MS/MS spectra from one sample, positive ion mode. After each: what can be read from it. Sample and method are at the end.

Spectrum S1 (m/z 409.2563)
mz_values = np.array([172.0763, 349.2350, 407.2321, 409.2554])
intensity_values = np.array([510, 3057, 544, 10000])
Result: Tentative composition C21H38NaO6+. Retention time: 284 s.
Peaks: m/z 349.2350 C19H34NaO4+ (C2H4O2 lost) | m/z 409.2554 C21H38NaO6+ (precursor)

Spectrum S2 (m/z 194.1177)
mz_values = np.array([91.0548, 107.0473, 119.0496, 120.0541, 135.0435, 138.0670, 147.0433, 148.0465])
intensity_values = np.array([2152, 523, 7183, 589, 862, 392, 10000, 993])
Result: Tentative composition C11H16NO2+. The call may need more than this one scan. Much of the strong signal is not assigned to this ion. Retention time: 305 s.

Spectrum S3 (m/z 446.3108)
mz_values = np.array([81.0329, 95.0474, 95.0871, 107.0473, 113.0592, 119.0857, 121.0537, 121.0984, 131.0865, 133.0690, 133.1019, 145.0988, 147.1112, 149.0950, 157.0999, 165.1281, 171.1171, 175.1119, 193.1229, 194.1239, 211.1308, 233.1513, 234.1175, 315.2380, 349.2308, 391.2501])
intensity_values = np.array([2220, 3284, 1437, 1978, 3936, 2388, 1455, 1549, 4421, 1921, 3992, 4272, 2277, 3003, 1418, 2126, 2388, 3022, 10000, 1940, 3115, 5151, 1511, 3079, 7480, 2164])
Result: The ion is C23H44NO7+. This ion alone may not settle the call. Retention time: 312 s.

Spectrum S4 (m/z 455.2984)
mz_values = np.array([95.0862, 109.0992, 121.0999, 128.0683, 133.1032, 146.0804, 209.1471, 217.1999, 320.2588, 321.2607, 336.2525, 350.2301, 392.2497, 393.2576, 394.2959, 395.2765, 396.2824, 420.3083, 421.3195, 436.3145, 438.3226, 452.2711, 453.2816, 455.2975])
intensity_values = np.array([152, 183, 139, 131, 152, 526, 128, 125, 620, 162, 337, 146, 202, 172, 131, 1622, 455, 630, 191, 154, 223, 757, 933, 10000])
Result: Ion C23H44NaO7+, likely [M+Na]+ of C23H44O7; structure open. Retention time: 315 s.

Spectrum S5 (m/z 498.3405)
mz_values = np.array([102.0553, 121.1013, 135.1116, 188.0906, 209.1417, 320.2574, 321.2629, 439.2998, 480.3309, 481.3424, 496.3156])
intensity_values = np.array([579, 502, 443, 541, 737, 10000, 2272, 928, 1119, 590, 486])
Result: Tentative formulas, best first: C27H48NO7+ 0.62. Top candidate: [M+H]+ of C27H47NO7. Under C27H48NO7+: assigned ions: 480.3309 C27H46NO6+, 102.0553 C4H8NO2+. Neutral losses: H2O to 480.3309. Retention time: 326 s.

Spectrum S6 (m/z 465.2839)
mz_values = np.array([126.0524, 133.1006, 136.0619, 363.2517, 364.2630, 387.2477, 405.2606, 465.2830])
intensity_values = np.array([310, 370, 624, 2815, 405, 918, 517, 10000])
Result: Tentative composition C26H41O7+. Retention time: 342 s.

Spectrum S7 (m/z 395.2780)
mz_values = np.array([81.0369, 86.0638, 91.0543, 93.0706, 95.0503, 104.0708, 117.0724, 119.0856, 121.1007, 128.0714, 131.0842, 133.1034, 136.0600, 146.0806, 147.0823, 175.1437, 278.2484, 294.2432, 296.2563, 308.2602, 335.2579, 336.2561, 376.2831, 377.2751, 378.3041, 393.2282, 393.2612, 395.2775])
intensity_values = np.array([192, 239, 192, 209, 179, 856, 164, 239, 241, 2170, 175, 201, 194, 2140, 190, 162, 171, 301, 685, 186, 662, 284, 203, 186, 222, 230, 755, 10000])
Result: Neutral losses: C2H4O2 to 335.2579. Low-mass fragments fit 128.0714 C6H10NO2+, 119.0856 C9H11+, 104.0708 C4H10NO2+, 93.0706 C7H9+, 91.0543 C7H7+. Retention time: 351 s.

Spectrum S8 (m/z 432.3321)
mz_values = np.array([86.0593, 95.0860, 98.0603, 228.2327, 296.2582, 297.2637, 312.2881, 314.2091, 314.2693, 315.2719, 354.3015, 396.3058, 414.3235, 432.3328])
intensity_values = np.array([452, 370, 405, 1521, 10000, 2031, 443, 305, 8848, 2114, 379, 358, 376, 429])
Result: Tentative formulas, best first: C23H46NO6+ 0.86. Top candidate: [M+H]+ of C23H45NO6. Under C23H46NO6+: peaks explained: 314.2693 C18H36NO3+, 296.2582 C18H34NO2+, 228.2327 C14H30NO+, 98.0603 C5H8NO+, 86.0593 C4H8NO+. Retention time: 352 s.

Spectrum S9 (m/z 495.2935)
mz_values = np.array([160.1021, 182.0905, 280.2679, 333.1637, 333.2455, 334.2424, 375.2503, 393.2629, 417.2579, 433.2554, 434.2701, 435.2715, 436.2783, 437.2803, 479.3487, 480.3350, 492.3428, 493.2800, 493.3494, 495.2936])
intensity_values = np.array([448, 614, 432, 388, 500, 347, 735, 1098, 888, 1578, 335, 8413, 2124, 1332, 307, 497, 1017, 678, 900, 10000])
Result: Ion C25H44NaO8+, likely [M+Na]+ of C25H44O8; structure open. Retention time: 354 s.
Peaks: m/z 375.2503 C21H36NaO4+ (C4H8O4 lost) | m/z 433.2554 C23H38NaO6+ (C2H6O2 lost) | m/z 435.2715 C23H40NaO6+ (C2H4O2 lost) | m/z 495.2936 C25H44NaO8+ (precursor)

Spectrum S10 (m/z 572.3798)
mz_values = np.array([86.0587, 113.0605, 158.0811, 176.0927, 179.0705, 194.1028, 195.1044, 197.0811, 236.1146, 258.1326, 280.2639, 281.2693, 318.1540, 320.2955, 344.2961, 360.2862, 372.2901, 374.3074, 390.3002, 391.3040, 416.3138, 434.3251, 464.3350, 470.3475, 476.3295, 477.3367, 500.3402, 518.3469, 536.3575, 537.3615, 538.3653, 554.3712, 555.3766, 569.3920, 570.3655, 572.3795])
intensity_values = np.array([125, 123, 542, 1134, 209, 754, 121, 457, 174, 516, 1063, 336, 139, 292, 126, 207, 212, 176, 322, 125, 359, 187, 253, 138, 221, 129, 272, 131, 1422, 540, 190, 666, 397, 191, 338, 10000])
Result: Neutral losses: H2O to 554.3712. Low-mass fragments fit 158.0811 C7H12NO3+, 113.0605 C6H9O2+. Retention time: 357 s.

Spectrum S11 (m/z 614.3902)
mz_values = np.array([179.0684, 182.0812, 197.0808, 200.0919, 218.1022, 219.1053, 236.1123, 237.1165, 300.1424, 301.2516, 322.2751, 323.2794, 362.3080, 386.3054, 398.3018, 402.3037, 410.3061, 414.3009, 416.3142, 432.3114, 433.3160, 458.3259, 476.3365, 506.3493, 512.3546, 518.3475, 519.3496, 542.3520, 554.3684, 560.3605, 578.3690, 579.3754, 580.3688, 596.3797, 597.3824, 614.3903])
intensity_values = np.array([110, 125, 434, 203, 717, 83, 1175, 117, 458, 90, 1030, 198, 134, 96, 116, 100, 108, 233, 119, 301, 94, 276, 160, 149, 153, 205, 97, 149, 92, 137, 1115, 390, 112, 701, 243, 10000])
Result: Tentative composition C32H56NO10+. This scan alone may not settle the call. Retention time: 360 s.
Peaks: m/z 182.0812 C9H12NO3+ | m/z 197.0808 C10H13O4+ | m/z 200.0919 C9H14NO4+ | m/z 218.1022 C9H16NO5+ | m/z 236.1123 C9H18NO6+ | m/z 322.2751 C20H36NO2+ | m/z 386.3054 C25H40NO2+ | m/z 432.3114 C26H42NO4+ (C6H14O6 lost) | m/z 476.3365 C28H46NO5+ (C4H10O5 lost) | m/z 506.3493 C29H48NO6+ (C3H8O4 lost) | m/z 518.3475 C30H48NO6+ (C2H8O4 lost) | m/z 554.3684 C30H52NO8+ (C2H4O2 lost) | m/z 560.3605 C32H50NO7+ (3 H2O lost) | m/z 578.3690 C32H52NO8+ (2 H2O lost) | m/z 579.3754 C32H53NO8+• | m/z 596.3797 C32H54NO9+ (H2O lost) | m/z 614.3903 C32H56NO10+ (precursor)
Possible structures for C32H55NO10 [M+H]+ (probability): 0.11 CCCCCCCCCCCCCCCCCC(=O)NC1C(OC(C)=O)OC(COC(C)=O)C(OC(C)=O)C1OC(C)=O | 0.89 not listed

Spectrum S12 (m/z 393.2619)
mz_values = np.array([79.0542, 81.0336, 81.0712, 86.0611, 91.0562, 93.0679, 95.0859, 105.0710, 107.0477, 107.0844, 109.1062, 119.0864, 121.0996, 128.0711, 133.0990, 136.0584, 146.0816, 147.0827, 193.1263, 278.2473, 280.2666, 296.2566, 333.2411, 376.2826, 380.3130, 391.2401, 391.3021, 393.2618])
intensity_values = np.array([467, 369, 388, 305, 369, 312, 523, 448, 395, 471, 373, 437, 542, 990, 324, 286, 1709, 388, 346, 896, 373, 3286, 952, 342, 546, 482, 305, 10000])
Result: Neutral losses: C2H4O2 to 333.2411. Low-mass fragments fit 146.0816 C6H12NO3+, 128.0711 C6H10NO2+, 95.0859 C7H11+, 81.0336 C5H5O+, 79.0542 C6H7+. Retention time: 360 s.

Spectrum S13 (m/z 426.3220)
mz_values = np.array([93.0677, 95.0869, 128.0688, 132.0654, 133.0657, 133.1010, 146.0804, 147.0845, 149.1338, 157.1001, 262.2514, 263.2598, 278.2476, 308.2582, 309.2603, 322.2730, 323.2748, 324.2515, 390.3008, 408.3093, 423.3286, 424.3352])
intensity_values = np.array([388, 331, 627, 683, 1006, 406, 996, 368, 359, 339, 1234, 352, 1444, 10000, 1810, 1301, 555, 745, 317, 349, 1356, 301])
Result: Tentative composition C24H44NO5+. Retention time: 362 s.
Peaks: m/z 132.0654 C5H10NO3+ | m/z 133.0657 C9H9O+ | m/z 133.1010 C10H13+ | m/z 146.0804 C6H12NO3+ | m/z 278.2476 C18H32NO+ (C6H12O4 lost) | m/z 308.2582 C19H34NO2+ (C5H10O3 lost)

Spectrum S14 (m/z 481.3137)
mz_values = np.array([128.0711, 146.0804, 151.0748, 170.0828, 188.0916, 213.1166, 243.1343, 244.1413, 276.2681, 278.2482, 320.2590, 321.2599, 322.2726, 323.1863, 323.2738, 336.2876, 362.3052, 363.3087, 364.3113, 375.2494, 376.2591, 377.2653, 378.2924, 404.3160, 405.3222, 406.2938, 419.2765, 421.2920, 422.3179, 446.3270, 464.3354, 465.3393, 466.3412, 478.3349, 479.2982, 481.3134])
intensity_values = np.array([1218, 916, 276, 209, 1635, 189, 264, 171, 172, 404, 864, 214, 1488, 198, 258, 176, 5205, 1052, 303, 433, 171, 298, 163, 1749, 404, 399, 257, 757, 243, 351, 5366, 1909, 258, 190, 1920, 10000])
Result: Neutral losses: C2H4O2 to 421.2920. Low-mass fragments fit 128.0711 C6H10NO2+. Retention time: 367 s.

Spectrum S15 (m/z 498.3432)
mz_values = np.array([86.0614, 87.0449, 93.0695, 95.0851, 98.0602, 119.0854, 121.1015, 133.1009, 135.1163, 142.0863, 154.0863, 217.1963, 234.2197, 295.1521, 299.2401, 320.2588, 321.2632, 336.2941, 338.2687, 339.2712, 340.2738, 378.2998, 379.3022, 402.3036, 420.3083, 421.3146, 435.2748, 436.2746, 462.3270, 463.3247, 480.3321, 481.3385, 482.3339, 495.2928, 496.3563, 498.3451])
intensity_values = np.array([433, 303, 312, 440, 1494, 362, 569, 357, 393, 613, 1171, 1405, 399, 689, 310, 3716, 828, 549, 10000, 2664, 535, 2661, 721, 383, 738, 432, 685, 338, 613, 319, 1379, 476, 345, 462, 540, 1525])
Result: Tentative composition C27H48NO7+. Retention time: 369 s.
Peaks: m/z 95.0851 C7H11+ | m/z 98.0602 C5H8NO+ | m/z 142.0863 C7H12NO2+ | m/z 154.0863 C8H12NO2+ | m/z 217.1963 C16H25+ | m/z 320.2588 C20H34NO2+ (C7H14O5 lost) | m/z 338.2687 C20H36NO3+ (C7H12O4 lost) | m/z 378.2998 C23H40NO3+ (C4H8O4 lost) | m/z 435.2748 C25H39O6+ (C2H9NO lost) | m/z 480.3321 C27H46NO6+ (H2O lost) | m/z 498.3451 C27H48NO7+ (precursor)

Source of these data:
Source given for the study: food metagenome
Mass spectrometer: maXis
Sample metadata: method: dilution 1x; material: avocado
Study: GFOP - subsets - Qemistree
Tags: food, global foodomics
